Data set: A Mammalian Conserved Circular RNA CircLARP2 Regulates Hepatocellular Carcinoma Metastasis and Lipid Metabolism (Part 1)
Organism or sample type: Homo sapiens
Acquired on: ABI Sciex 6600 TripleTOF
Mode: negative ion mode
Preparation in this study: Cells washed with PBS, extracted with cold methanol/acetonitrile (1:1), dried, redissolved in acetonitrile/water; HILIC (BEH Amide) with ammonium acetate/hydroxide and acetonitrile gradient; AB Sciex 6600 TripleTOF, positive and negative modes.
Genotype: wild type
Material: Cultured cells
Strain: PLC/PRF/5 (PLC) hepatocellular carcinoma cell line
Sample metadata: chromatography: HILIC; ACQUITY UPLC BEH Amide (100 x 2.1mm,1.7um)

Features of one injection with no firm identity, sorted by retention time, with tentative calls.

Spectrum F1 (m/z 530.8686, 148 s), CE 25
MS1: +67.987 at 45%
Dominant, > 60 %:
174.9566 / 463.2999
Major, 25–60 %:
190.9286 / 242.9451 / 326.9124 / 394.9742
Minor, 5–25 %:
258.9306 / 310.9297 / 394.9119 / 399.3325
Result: Reads as inorganic or metal-containing ion.

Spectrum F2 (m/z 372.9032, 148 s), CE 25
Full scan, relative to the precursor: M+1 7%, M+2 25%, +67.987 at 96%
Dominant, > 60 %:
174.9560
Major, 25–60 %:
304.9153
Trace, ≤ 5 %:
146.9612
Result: Reads as inorganic or metal-containing ion.

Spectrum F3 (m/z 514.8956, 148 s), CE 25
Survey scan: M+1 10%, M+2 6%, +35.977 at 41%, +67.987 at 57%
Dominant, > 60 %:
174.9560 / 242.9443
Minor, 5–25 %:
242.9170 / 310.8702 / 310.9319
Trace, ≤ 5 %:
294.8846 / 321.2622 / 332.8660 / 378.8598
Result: Reads as inorganic or metal-containing ion.

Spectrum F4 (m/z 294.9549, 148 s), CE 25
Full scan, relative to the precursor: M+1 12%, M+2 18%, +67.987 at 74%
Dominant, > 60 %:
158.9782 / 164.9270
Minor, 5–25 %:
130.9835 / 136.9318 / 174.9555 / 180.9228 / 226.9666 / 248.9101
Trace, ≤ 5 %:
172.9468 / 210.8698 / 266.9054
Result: Reads as inorganic or metal-containing ion.

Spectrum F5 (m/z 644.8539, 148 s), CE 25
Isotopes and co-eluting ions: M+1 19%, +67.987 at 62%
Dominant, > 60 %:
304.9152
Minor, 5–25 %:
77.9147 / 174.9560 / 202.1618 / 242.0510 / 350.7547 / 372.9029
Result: Reads as inorganic or metal-containing ion.

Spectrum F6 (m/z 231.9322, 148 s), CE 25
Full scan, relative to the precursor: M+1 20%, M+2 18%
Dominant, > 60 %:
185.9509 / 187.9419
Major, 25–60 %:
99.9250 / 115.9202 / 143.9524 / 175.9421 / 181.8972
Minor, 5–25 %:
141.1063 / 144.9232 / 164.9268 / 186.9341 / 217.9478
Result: Reads as inorganic or metal-containing ion.

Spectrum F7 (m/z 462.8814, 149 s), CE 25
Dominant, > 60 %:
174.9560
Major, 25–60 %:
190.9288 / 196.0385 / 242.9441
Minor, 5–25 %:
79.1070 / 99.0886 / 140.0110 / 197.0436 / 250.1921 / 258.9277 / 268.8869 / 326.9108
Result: Reads as inorganic or metal-containing ion. The spectrum may be mixed.

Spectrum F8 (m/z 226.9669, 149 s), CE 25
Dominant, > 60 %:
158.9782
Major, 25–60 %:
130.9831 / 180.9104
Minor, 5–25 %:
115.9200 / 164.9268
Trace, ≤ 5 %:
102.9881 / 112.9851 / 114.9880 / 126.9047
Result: Reads as inorganic or metal-containing ion. The spectrum may be mixed.

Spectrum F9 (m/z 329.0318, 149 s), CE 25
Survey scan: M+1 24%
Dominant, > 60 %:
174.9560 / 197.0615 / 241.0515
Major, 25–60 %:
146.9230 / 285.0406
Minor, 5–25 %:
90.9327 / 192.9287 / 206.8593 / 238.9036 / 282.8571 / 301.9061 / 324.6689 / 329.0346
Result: C16H9O8-; most likely C16H10O8 as [M-H]-. No structure assigned. Some main peaks are unassigned, so the spectrum may be mixed.

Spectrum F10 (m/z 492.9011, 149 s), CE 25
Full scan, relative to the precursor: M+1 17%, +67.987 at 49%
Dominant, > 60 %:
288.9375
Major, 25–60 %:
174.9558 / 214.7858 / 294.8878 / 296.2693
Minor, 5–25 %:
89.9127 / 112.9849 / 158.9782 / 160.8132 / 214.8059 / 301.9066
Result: Reads as inorganic or metal-containing ion.

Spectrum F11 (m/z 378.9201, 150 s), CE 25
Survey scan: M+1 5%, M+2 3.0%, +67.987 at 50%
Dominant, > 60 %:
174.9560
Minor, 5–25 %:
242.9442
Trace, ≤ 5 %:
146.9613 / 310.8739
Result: Reads as inorganic or metal-containing ion.

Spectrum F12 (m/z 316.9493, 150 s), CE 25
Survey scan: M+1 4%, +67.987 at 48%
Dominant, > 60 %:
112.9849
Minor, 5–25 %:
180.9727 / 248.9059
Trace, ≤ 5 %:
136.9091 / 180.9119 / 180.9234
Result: Reads as inorganic or metal-containing ion.

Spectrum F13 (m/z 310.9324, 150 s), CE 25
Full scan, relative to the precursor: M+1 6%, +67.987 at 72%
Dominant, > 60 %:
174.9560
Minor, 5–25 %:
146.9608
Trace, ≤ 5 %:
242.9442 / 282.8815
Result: Reads as inorganic or metal-containing ion.

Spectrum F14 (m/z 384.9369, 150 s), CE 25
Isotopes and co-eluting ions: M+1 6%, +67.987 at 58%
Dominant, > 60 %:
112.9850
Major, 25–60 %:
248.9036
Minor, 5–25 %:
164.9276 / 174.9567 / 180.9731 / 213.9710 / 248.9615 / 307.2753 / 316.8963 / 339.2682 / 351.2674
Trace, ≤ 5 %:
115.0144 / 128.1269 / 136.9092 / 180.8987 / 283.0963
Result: Reads as inorganic or metal-containing ion.

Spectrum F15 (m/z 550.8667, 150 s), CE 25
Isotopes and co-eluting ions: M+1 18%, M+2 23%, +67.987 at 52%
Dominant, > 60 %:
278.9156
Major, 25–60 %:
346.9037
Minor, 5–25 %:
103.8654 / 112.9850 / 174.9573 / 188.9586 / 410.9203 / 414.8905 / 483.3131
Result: Reads as inorganic or metal-containing ion.

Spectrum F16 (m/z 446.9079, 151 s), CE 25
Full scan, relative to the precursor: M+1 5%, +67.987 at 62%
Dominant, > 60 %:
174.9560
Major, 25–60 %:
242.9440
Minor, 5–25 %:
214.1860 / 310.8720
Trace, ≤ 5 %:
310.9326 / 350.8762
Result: Reads as inorganic or metal-containing ion.
